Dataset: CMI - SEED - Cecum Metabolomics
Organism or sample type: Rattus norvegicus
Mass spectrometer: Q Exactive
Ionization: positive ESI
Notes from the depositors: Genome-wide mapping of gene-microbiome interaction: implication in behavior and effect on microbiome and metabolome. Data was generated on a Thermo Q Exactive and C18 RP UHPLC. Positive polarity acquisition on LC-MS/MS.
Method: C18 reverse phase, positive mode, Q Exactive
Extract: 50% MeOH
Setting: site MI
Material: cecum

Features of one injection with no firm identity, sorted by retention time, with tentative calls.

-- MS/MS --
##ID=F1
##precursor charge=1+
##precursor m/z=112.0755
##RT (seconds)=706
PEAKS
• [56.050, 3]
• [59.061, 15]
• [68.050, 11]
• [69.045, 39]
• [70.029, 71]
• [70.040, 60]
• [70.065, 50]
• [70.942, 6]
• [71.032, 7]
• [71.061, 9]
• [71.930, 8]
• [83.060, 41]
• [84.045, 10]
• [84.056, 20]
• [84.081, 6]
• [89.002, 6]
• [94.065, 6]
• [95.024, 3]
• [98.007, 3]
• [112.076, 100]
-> C6H10NO+; most likely C6H9NO as [M+H]+. No structure assigned.

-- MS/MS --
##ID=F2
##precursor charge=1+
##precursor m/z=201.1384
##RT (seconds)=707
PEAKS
• [64.978, 1]
• [159.091, 1] [C10H11N2+ loss of C3H6]
• [160.087, 1]
• [161.095, 1]
• [161.107, 1] [C10H13N2+ loss of C3H4]
• [172.099, 2] [C11H12N2+•]
• [173.107, 1] [C11H13N2+ loss of C2H4]
• [184.044, 1]
• [186.114, 2] [C12H14N2+•]
• [201.138, 100] [precursor]
-> C13H17N2+; most likely C13H16N2 as [M+H]+. No structure assigned. (p = 0.71).
Structure candidates for C13H16N2 [M+H]+, most likely first: 2-ethyl-1,3-dimethylquinolin-4(1H)-imine, CCc1c(C)c(=N)c2ccccc2n1C, p=0.12; none of these, p=0.88

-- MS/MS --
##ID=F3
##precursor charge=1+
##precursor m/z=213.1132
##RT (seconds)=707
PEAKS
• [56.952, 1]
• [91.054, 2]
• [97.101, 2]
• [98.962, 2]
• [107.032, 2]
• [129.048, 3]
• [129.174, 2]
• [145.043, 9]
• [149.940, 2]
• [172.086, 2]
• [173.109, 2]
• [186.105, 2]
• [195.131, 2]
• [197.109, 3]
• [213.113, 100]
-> Tentative composition C12H13N4+. This scan alone may not settle the call.
